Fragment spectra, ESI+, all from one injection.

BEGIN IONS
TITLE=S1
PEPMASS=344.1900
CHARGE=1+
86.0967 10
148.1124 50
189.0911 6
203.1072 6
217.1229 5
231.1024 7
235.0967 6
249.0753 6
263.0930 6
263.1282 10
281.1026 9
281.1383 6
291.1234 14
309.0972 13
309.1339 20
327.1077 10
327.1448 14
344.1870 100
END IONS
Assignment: Low-mass fragments fit 148.1124 C10H14N+, 86.0967 C5H12N+. Possible markers: 86.0967 (leucine or isoleucine immonium). Formula: undetermined. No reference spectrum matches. RT 4.2 min.

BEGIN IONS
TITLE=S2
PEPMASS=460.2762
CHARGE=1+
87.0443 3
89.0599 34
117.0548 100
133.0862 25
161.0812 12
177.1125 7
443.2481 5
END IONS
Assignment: [M+NH4]+ of C19H38O11, probably COC(=O)COCCOCCOCCOCCOCCOCCOCCOCCO. Likely class: Carboxylic acids and derivatives. RT 4.6 min.
Fragment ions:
  443.2481: C19H39O11+ (loss of NH3)
  177.1125: C8H17O4+ (*CCOCCOCCOCCO)
  161.0812: C7H13O4+
  133.0862: C6H13O3+ (*CCOCCOCCO)
  117.0548: C5H9O3+
  89.0599: C4H9O2+ (*CCOCCO)
Candidates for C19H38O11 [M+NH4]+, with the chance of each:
  COC(=O)COCCOCCOCCOCCOCCOCCOCCOCCO 74%
  O=C(O)CCOCCOCCOCCOCCOCCOCCOCCOCCO 5%
  none of these 21%

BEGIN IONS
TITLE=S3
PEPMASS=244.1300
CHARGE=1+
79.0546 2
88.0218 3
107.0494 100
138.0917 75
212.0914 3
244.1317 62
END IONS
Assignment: Low-mass fragments fit 138.0917 C8H12NO+, 107.0494 C7H7O+. Formula candidates: C10H18N3O4+, score 0.37. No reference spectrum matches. RT 4.5 min.

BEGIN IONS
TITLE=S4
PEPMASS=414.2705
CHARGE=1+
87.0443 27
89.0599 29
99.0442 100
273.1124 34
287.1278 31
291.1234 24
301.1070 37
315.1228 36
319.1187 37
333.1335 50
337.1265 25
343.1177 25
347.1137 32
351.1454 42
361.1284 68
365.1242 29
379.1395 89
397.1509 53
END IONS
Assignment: The ion is C18H40NO9+. This scan alone may not settle the call. Some main peaks are unassigned, so the spectrum may be mixed. RT 4.5 min.

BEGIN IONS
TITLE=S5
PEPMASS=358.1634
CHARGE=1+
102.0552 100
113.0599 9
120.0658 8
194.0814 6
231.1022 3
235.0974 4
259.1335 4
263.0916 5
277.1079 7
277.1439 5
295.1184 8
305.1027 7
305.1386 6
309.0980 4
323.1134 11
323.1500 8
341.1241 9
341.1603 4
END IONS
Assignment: Low-mass fragments fit 120.0658 C4H10NO3+, 113.0599 C6H9O2+, 102.0552 C4H8NO2+. Formula: undetermined. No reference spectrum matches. RT 4.4 min.

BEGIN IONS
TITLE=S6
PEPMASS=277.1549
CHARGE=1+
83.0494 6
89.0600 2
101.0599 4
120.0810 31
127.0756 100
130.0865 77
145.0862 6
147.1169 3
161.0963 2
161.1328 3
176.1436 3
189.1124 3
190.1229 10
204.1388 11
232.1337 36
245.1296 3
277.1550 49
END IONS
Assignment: Ion formula probably C15H21N2O3+. This scan alone may not settle the call. RT 4.3 min.
Fragment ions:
  277.1550: C15H21N2O3+ (precursor)
  232.1337: C14H18NO2+ (loss of CH3NO)
  204.1388: C13H18NO+ (loss of C2H3NO2)
  190.1229: C12H16NO+ (loss of C3H5NO2)
  145.0862: C7H13O3+ (loss of C8H8N2)
  130.0865: C6H12NO2+ (loss of C9H9NO)
  127.0756: C7H11O2+ (loss of C8H10N2O)
  120.0810: C8H10N+ (loss of C7H11NO3)
  101.0599: C5H9O2+ (loss of C10H12N2O)
  83.0494: C5H7O+ (loss of C10H14N2O2)

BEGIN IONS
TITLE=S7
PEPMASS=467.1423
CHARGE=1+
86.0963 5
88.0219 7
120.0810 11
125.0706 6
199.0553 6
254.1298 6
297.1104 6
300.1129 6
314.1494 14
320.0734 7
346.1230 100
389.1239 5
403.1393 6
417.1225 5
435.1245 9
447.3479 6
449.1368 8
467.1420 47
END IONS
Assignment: Low-mass fragments fit 125.0706 C6H9N2O+, 120.0810 C8H10N+, 86.0963 C5H12N+. Formula candidates: C20H27N4O5S2+, score 0.24. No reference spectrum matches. RT 4.5 min.

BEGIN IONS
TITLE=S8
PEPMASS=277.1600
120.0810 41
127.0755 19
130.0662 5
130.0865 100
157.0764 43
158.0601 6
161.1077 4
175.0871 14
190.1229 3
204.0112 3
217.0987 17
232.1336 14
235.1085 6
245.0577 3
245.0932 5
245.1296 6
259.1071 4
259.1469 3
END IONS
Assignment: Low-mass fragments fit 130.0865 C6H12NO2+, 127.0755 C7H11O2+. Formula: undetermined. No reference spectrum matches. RT 4.4 min.

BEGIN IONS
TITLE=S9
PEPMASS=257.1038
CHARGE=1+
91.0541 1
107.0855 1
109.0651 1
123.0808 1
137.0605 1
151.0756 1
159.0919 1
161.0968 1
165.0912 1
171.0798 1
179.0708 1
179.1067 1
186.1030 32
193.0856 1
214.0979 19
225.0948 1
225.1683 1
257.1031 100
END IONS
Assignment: [M+H]+ of C13H12N4O2, probably Lumiflavin, Cc1cc2nc3c(O)nc(=O)nc-3n(C)c2cc1C. Likely class: Pteridines and derivatives. RT 4.5 min.
Fragment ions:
  257.1031: C13H13N4O2+ (precursor)
  214.0979: C12H12N3O+ (loss of HNCO)
  186.1030: C11H12N3+ (loss of C2HNO2)
  151.0756: C9H11O2+ (loss of C4H2N4)
Candidates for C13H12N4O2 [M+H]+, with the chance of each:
  Lumiflavin, Cc1cc2nc3c(O)nc(=O)nc-3n(C)c2cc1C 80%
  none of these 20%

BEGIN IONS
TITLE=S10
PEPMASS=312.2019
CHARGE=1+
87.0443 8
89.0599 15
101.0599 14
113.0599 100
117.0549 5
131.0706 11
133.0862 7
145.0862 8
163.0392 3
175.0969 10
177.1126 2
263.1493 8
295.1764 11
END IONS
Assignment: Likely formula C13H26O7 ([M+NH4]+, ion C13H30NO7+). This scan alone may not settle the call. RT 4.6 min.
Fragment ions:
  295.1764: C13H27O7+ (loss of NH3)
  263.1493: C12H23O6+ (loss of CH7NO)
  145.0862: C7H13O3+ (loss of C6H17NO4)
  133.0862: C6H13O3+ (loss of C7H17NO4)
  131.0706: C6H11O3+ (loss of C7H19NO4)
  117.0549: C5H9O3+ (loss of C8H21NO4)
  113.0599: C6H9O2+ (loss of C7H21NO5)
  101.0599: C5H9O2+
  89.0599: C4H9O2+
  87.0443: C4H7O2+

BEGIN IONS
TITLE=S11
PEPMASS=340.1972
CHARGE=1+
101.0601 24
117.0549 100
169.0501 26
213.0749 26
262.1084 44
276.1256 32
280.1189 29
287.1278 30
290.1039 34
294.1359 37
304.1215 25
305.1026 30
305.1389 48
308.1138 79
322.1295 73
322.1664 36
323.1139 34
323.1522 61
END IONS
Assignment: Ion formula probably C14H30NO8+. This scan alone may not settle the call. Some main peaks are unassigned, so the spectrum may be mixed. RT 4.5 min.

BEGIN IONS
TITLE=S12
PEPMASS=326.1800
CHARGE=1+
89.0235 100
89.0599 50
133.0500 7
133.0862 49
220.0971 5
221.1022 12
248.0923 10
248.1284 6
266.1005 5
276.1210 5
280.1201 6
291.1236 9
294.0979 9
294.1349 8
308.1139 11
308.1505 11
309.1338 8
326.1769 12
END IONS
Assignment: Tentatively 1,3,6,9,12,15,18-heptaoxacycloicosan-2-one, O=C1OCCOCCOCCOCCOCCOCCO1 (C13H24O8, [M+NH4]+). RT 4.3 min.
Fragment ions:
  221.1022: C9H17O6+ (loss of C4H11NO2)
  133.0862: C6H13O3+ (loss of C7H15NO5)
  133.0500: C5H9O4+ (loss of C8H19NO4)
  89.0599: C4H9O2+
  89.0235: C3H5O3+
Candidates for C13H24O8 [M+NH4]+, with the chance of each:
  1,3,6,9,12,15,18-heptaoxacycloicosan-2-one, O=C1OCCOCCOCCOCCOCCOCCO1 68%
  none of these 32%

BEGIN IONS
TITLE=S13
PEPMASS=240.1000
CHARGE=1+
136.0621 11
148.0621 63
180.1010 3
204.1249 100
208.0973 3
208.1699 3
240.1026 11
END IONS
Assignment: The ion is C10H19KNO3+. Another ion of the same compound would help confirm this. Some main peaks are unassigned, so the spectrum may be mixed. RT 4.5 min.

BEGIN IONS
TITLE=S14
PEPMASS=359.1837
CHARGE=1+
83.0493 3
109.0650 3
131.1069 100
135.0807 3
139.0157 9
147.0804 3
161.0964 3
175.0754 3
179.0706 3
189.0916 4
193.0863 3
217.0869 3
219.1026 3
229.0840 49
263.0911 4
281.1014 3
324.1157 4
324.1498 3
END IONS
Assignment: Ion formula probably C19H28NaO5+. This scan alone may not settle the call. RT 4.5 min.
Fragment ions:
  229.0840: C12H14NaO3+ (loss of C7H14O2)
  131.1069: C7H15O2+

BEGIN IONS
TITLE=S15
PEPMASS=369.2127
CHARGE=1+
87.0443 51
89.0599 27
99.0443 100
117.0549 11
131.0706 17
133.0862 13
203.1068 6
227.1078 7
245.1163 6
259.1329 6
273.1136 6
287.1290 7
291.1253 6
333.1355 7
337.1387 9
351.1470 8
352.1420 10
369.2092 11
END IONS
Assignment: Tentatively COC(=O)CCOCCOCCOCCOCCOCCOCCO or a related isomer (C16H32O9, [M+H]+). RT 4.5 min.
Fragment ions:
  369.2092: C16H33O9+ (precursor)
  133.0862: C6H13O3+
  131.0706: C6H11O3+
  117.0549: C5H9O3+
  99.0443: C5H7O2+
  89.0599: C4H9O2+
  87.0443: C4H7O2+
Candidates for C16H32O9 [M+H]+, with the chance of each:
  COC(=O)CCOCCOCCOCCOCCOCCOCCO 27%
  none of these 73%

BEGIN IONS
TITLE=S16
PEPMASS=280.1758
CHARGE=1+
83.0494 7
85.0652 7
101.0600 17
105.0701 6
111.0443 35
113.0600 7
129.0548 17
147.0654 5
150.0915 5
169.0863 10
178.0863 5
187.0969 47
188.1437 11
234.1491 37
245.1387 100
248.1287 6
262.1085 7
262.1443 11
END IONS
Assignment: Probably not a sample metabolite as such: magnesium adduct ion, MgC14H26NO3+. RT 4.5 min.

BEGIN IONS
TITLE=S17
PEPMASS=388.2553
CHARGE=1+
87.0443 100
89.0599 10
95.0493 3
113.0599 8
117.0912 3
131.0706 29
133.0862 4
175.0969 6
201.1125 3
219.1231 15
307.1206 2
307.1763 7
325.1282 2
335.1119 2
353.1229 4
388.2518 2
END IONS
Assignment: Tentatively Octaethylene glycol, OCCOCCOCCOCCOCCOCCOCCOCCO (C16H34O9, [M+NH4]+). Likely class: Organooxygen compounds. RT 4.3 min.
Fragment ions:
  388.2518: C16H38NO9+ (precursor)
  307.1763: C14H27O7+ (loss of C2H11NO2)
  175.0969: C8H15O4+
  133.0862: C6H13O3+
  131.0706: C6H11O3+
  113.0599: C6H9O2+
  89.0599: C4H9O2+
  87.0443: C4H7O2+
Candidates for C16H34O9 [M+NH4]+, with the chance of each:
  Octaethylene glycol, OCCOCCOCCOCCOCCOCCOCCOCCO 59%
  none of these 41%

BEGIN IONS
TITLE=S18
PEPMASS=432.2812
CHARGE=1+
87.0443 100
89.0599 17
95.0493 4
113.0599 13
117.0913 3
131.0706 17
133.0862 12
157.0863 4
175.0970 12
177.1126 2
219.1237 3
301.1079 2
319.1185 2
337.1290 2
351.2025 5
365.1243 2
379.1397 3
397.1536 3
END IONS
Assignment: [M+NH4]+ of C18H38O10, probably Nonaethylene glycol, OCCOCCOCCOCCOCCOCCOCCOCCOCCO. Likely class: Organooxygen compounds. RT 4.5 min.
Fragment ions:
  351.2025: C16H31O8+ (loss of C2H11NO2)
  175.0970: C8H15O4+
  133.0862: C6H13O3+ (*CCOCCOCCO)
  131.0706: C6H11O3+
  113.0599: C6H9O2+
  95.0493: C6H7O+
  89.0599: C4H9O2+ (*CCOCCO)
  87.0443: C4H7O2+
Candidates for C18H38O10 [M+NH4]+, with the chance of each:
  Nonaethylene glycol, OCCOCCOCCOCCOCCOCCOCCOCCOCCO 78%
  none of these 22%

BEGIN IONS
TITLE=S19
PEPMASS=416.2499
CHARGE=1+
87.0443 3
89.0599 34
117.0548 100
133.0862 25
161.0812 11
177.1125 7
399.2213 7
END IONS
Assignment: Tentatively COC(=O)COCCOCCOCCOCCOCCOCCOCCO or a related isomer (C17H34O10, [M+NH4]+). Likely class: Carboxylic acids and derivatives. RT 4.4 min.
Fragment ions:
  177.1125: C8H17O4+
  161.0812: C7H13O4+
  133.0862: C6H13O3+
  117.0548: C5H9O3+
  89.0599: C4H9O2+
Candidates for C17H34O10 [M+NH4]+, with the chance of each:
  COC(=O)COCCOCCOCCOCCOCCOCCOCCO 38%
  none of these 62%

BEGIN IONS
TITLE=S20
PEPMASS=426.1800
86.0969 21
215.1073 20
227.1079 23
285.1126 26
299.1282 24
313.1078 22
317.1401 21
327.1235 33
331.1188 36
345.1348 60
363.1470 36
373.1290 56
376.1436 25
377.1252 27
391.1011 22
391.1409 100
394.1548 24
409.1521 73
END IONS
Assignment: Neutral losses: CH4O to 394.1548. Low-mass fragments fit 86.0969 C5H12N+. Possible markers: 86.0969 (leucine or isoleucine immonium). Formula: undetermined. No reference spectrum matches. RT 4.3 min.

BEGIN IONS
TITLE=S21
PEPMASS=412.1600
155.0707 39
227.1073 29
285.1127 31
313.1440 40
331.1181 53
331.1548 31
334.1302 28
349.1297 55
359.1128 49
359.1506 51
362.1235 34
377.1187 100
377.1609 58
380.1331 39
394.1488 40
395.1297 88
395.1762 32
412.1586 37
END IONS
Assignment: The ion is C19H26NO9+. RT 4.3 min.
Fragment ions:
  412.1586: C19H26NO9+ (precursor)
  362.1235: C18H20NO7+ (loss of CH6O2)
  359.1128: C19H19O7+ (loss of 2 H2O + NH3)
  349.1297: C18H21O7+ (loss of CH5NO2)
  331.1181: C18H19O6+ (loss of CH7NO3)
  285.1127: C17H17O4+ (loss of C2H9NO5)
  227.1073: C15H15O2+ (loss of C4H11NO7)
  155.0707: C8H11O3+

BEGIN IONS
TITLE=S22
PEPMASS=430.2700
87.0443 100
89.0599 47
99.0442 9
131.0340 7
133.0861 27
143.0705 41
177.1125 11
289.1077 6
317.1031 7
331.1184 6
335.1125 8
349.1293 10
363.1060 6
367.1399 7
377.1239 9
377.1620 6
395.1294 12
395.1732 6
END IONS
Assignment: Low-mass fragments fit 143.0705 C7H11O3+, 133.0861 C6H13O3+, 131.0340 C5H7O4+, 99.0442 C5H7O2+, 89.0599 C4H9O2+, 87.0443 C4H7O2+. Possible markers: 133.0861 (polyethylene glycol unit), 89.0599 (polyethylene glycol unit). Formula: undetermined. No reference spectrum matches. RT 4.5 min.

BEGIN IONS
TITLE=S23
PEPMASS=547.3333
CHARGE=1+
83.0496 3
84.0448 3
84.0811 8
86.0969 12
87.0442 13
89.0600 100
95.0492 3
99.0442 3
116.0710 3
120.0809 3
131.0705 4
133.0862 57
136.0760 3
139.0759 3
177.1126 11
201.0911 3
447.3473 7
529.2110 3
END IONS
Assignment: Low-mass fragments fit 133.0862 C6H13O3+, 89.0600 C4H9O2+, 87.0442 C4H7O2+, 86.0969 C5H12N+, 84.0811 C5H10N+. Possible markers: 133.0862 (polyethylene glycol unit), 89.0600 (polyethylene glycol unit). Formula: undetermined. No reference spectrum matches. RT 4.5 min.

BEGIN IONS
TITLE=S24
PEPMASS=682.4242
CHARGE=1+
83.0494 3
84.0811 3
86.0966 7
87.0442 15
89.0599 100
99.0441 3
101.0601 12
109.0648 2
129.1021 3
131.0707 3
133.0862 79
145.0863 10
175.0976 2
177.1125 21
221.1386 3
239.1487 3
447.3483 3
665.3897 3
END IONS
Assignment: Likely formula C29H60O16 ([M+NH4]+, ion C29H64NO16+). RT 4.5 min.
Fragment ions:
  177.1125: C8H17O4+
  145.0863: C7H13O3+
  133.0862: C6H13O3+
  101.0601: C5H9O2+
  89.0599: C4H9O2+
  87.0442: C4H7O2+
Candidates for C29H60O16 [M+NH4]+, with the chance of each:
  OCCOCCOCCOCCOCCOCCOCCOCC(O)COCCOCCOCCOCCOCCOCCO (in silico) 9%
  COC(O)COCCOCCOCCOCCOCCOCCOCCOCCOCCOCCOCCOCCOCCO 5%
  OCCOCCOCCOCCOCCOCCOCC(O)CC(O)COCCOCCOCCOCCOCCOCCO (in silico) 3%
  none of these 83%

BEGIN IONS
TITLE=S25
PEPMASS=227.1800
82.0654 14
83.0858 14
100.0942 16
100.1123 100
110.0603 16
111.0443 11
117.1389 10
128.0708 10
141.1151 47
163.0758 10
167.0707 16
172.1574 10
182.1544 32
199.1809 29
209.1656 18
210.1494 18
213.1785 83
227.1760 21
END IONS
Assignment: Low-mass fragments fit 83.0858 C6H11+. Formula: undetermined. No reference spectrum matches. RT 4.7 min.

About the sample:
Source given for the study: environmental samples
Instrument: Q Exactive
Preparation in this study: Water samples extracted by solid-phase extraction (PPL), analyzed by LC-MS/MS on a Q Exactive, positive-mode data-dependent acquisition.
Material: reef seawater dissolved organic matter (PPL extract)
Extract: solid-phase extraction (PPL)
Setting: coral reef, Moorea
Data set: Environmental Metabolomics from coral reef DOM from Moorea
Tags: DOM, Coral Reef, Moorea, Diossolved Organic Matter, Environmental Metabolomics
